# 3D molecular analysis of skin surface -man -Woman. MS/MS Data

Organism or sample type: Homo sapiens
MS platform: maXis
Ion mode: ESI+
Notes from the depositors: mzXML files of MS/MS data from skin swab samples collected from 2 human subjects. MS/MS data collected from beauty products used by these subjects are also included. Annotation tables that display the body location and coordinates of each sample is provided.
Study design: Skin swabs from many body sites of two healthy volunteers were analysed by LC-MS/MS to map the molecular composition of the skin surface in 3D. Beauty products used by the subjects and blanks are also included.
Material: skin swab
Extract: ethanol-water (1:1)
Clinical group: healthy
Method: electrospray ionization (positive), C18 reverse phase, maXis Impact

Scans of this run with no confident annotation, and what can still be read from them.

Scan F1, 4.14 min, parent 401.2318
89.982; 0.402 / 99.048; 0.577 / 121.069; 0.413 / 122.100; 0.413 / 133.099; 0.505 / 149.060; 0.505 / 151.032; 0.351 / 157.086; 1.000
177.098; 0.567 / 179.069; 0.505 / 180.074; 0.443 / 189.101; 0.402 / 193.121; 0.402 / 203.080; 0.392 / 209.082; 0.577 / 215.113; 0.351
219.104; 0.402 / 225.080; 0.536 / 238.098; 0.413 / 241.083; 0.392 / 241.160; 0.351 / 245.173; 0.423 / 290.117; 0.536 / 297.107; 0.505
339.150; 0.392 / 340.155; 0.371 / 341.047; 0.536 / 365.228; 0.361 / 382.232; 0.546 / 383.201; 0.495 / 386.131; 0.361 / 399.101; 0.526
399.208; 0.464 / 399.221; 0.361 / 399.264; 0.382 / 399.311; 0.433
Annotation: Best ion formula, uncertain: C24H33O5+. The call may need more than this one scan. Some main peaks are unassigned, so the spectrum may be mixed.

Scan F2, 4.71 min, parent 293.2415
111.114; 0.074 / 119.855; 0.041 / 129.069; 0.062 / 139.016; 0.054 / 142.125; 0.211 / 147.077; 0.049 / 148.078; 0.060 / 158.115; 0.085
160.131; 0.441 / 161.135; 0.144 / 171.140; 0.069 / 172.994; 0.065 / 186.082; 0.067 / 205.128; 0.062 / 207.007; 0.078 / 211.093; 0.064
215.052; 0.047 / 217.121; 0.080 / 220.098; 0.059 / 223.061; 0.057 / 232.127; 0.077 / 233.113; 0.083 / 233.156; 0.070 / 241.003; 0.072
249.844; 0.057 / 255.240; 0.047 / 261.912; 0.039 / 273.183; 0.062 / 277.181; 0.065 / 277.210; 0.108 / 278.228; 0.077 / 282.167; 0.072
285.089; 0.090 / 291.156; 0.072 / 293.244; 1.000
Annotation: Best ion formula, uncertain: C14H33N2O4+.
